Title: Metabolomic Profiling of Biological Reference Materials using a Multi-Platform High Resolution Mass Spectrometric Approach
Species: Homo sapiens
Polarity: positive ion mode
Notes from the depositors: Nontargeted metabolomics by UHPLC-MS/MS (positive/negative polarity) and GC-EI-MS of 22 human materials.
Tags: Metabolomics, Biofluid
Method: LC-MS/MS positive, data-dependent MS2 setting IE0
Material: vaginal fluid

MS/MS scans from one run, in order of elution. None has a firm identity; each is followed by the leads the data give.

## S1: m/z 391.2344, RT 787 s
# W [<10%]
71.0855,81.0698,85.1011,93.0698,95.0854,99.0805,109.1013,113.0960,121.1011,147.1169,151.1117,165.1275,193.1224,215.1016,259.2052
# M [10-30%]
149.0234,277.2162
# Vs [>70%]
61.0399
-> Small ions: 165.1275 C11H17O+, 147.1169 C11H15+, 113.0960 C7H13O+, 95.0854 C7H11+, 81.0698 C6H9+. Formula candidates: C20H31N4O4+ (score 0.11, explains 96%). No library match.

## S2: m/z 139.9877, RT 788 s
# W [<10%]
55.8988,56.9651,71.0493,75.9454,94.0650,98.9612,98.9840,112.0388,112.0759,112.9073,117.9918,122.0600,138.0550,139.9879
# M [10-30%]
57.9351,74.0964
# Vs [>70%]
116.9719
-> Likely inorganic or metal-containing ion. Estimated probability 0.80.

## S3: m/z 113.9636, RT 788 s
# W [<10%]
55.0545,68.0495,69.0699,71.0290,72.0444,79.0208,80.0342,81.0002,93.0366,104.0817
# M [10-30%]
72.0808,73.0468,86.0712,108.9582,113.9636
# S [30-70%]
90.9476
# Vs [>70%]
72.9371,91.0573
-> Probably not a sample metabolite as such: iron adduct ion, FeC2H4NO+. A better scan would help confirm this. Estimated probability 0.95.

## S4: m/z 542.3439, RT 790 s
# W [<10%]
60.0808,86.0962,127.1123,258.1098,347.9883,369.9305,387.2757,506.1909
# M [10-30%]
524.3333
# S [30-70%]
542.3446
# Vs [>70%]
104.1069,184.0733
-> Neutral losses: H2O to 524.3333. Tentatively the lipid LPC 17:0;O2 (C25H52NO9P, [M+H]+). Estimated probability 0.69.

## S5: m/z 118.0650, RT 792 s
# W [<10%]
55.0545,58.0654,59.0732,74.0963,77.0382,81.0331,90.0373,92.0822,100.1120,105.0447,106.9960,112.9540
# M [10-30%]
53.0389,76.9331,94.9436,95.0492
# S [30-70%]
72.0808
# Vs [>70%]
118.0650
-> Ion formula C8H8N+; adduct and structure open.

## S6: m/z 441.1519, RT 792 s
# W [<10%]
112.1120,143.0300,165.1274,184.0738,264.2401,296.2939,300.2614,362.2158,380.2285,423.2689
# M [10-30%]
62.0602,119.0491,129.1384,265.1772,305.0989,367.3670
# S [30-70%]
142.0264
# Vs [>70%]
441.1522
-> Assigned ions: 305.0989 C14H18NaO6+, 119.0491 C8H7O+. Ion formula probably C22H26NaO8+. Estimated probability 0.70.

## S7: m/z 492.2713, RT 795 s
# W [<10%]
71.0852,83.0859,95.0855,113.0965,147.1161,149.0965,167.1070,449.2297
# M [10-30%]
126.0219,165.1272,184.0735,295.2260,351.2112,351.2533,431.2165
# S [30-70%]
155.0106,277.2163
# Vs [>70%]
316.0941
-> Neutral losses: C2H8NO4P to 351.2533. Small ions: 167.1070 C10H15O2+, 165.1272 C11H17O+, 149.0965 C10H13O+, 113.0965 C7H13O+, 83.0859 C6H11+. No formula scored well. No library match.

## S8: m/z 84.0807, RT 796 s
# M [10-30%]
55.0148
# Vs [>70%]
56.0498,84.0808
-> Neutral losses: C2H4 to 56.0498. Ion C5H10N+, likely [M+H]+ of C5H9N; structure open. A better scan would help confirm this. Estimated probability 0.90.
Chance of each structure for C5H9N [M+H]+: Pentanenitrile, CCCCC#N (31%) | 2-Methylbutyronitrile, CCC(C)C#N (6%) | 1-methyl-1-azaspiro[2.2]pentane, CN1CC12CC2 (4%) | none of these (59%)

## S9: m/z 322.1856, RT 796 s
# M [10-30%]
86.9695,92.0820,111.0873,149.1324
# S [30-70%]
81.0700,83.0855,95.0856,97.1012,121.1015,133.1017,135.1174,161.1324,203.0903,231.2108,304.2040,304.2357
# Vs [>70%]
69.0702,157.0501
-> Ion formula probably C14H28NO7+. The call may need more than this one scan. Estimated probability 0.70.

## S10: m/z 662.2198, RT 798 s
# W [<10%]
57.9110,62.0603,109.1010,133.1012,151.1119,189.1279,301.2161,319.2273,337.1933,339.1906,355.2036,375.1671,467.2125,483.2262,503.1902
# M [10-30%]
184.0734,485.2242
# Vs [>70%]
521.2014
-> Neutral losses: C2H8NO4P to 521.2014. Small ions: 133.1012 C10H13+. Formula candidates: C33H37NNaO12+ (score 0.14, explains 89%). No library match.

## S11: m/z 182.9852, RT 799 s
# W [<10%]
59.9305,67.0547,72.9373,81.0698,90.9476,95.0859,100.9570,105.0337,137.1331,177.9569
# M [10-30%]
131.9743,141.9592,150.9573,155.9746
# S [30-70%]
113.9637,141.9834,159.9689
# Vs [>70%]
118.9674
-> Likely inorganic or metal-containing ion. Estimated probability 0.80.

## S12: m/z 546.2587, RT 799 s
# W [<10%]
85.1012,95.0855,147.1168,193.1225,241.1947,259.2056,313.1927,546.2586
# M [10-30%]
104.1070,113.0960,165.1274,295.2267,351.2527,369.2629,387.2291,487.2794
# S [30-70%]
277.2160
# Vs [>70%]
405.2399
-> Neutral losses: C2H8NO4P to 405.2399. Small ions: 165.1274 C11H17O+, 113.0960 C7H13O+, 104.1070 C5H14NO+, 85.1012 C6H13+. No formula scored well. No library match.

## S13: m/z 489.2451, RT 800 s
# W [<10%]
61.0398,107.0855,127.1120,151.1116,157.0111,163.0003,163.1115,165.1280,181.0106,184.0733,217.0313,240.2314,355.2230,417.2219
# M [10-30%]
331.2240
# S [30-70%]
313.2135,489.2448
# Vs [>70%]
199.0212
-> Neutral losses: C6H8O6 to 313.2135. [M+Na]+ of C25H38O8; probably Androsterone glucuronide, CC12CCC3C(CCC4CC(OC5OC(C(=O)O)C(O)C(O)C5O)CCC43C)C1CCC2=O or a near isomer. Estimated probability 0.74.
Chance of each structure for C25H38O8 [M+Na]+: Androsterone glucuronide, CC12CCC3C(CCC4CC(OC5OC(C(=O)O)C(O)C(O)C5O)CCC43C)C1CCC2=O (74%) | 5alpha-dihydrotestosterone 17-O-(beta-glucuronate), CC12CCC(=O)CC1CCC1C2CCC2(C)C(OC3OC(C(=O)O)C(O)C(O)C3O)CCC12 (5%) | none of these (21%)

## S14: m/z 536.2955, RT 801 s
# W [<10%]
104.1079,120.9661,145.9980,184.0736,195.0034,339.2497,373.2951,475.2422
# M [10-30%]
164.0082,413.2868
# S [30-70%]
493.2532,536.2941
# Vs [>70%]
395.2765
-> Neutral losses: C2H8NO4P to 395.2765. Formula candidates: C23H48NNaO9P+ (score 0.87, explains 90%). If right, neutral C23H48NO9P, [M+Na]+. If C23H48NNaO9P+: peaks explained: 493.2532 C21H43NaO9P+, 413.2868 C21H42NaO6+, 395.2765 C21H40NaO5+, 164.0082 C2H8NNaO4P+. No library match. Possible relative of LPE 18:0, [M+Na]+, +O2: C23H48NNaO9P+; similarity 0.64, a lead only.

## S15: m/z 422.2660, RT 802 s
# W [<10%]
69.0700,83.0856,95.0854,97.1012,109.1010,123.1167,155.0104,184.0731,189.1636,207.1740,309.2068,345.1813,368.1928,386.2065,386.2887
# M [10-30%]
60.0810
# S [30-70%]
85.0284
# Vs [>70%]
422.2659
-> Neutral losses: HCl to 386.2887. Small ions: 123.1167 C9H15+, 109.1010 C8H13+, 97.1012 C7H13+, 85.0284 C4H5O2+, 60.0810 C3H10N+. Often a marker: 85.0284 (the acylcarnitine marker); isomers are possible. Formula candidates: C20H41NO6P+ (score 0.37, explains 84%). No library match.

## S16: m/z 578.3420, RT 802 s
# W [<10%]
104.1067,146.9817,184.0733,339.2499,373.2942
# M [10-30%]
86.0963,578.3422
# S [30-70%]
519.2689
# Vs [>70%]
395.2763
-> Neutral losses: C3H9N to 519.2689. Tentatively the lipid LPC 18:0;O2 (C26H54NO9P, [M+Na]+). Estimated probability 0.61.

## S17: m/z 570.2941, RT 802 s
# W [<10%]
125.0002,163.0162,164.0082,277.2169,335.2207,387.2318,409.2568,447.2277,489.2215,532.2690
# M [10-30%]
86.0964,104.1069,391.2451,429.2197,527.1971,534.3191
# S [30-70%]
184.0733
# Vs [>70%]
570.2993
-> Neutral losses: HCl to 534.3191. Small ions: 104.1069 C5H14NO+, 86.0964 C5H12N+. Often a marker: 104.1069 (choline); isomers are possible. No formula scored well. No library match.

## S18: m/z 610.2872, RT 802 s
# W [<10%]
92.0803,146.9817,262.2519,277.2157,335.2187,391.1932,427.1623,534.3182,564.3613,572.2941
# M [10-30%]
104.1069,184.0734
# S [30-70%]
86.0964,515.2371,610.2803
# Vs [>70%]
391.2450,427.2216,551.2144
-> Neutral losses: C3H9N to 551.2144. Small ions: 104.1069 C5H14NO+, 86.0964 C5H12N+. Often a marker: 104.1069 (choline); isomers are possible. Formula candidates: C25H51NNaO10P2+ (score 0.14, explains 86%). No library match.

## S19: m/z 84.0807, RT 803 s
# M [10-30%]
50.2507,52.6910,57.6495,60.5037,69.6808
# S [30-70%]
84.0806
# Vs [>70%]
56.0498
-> Neutral losses: C2H4 to 56.0498. Ion C5H10N+, likely [M+H]+ of C5H9N; structure open. A better scan would help confirm this. Estimated probability 0.91.
Chance of each structure for C5H9N [M+H]+: Pentanenitrile, CCCCC#N (28%) | 2-Methylbutyronitrile, CCC(C)C#N (6%) | 1-methyl-1-azaspiro[2.2]pentane, CN1CC12CC2 (4%) | none of these (62%)

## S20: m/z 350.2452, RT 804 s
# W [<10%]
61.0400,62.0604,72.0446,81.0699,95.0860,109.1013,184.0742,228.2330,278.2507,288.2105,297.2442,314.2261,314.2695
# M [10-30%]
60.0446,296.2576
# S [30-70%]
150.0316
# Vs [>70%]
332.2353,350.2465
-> Neutral losses: H2O to 332.2353. Small ions: 62.0604 C2H8NO+, 60.0446 C2H6NO+. Formula candidates: C17H37NO4P+ (score 0.33, explains 59%); C22H33NNaO+ (score 0.08, explains 59%). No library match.

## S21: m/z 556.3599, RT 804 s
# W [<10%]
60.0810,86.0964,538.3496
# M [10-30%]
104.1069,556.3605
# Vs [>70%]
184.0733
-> Tentatively the lipid LPC 18:0;O2 (C26H54NO9P, [M+H]+). Estimated probability 0.79.

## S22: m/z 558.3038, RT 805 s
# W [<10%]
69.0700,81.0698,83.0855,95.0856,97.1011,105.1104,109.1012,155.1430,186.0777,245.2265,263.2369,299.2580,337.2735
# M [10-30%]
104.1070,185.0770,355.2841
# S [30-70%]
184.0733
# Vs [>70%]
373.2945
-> Small ions: 104.1070 C5H14NO+, 97.1011 C7H13+, 95.0856 C7H11+, 83.0855 C6H11+, 81.0698 C6H9+. Often a marker: 104.1070 (choline); isomers are possible. No formula scored well. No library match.

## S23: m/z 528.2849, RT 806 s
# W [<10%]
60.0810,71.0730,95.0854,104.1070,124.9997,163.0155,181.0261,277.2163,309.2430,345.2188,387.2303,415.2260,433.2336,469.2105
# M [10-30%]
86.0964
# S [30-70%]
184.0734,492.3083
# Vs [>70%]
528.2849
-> Neutral losses: HCl to 492.3083. Small ions: 104.1070 C5H14NO+, 86.0964 C5H12N+. Often a marker: 104.1070 (choline); isomers are possible. No formula scored well. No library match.

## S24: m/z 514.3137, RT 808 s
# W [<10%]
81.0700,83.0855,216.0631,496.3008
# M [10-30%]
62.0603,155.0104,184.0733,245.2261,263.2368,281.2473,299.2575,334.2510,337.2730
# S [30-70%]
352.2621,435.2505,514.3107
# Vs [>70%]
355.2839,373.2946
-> Neutral losses: C2H8NO4P to 373.2946, C6H10O5 to 352.2621, C6H12O6 to 334.2510. Ion formula probably C23H49NO9P+. Another ion of the same compound would help confirm this. Estimated probability 0.58.

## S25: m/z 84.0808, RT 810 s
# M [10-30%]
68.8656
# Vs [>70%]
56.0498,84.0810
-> Neutral losses: C2H4 to 56.0498. Ion C5H10N+, likely [M+H]+ of C5H9N; structure open. A better scan would help confirm this. Estimated probability 0.91.
Chance of each structure for C5H9N [M+H]+: Pentanenitrile, CCCCC#N (28%) | 2-Methylbutyronitrile, CCC(C)C#N (6%) | 1-methyl-1-azaspiro[2.2]pentane, CN1CC12CC2 (4%) | none of these (62%)
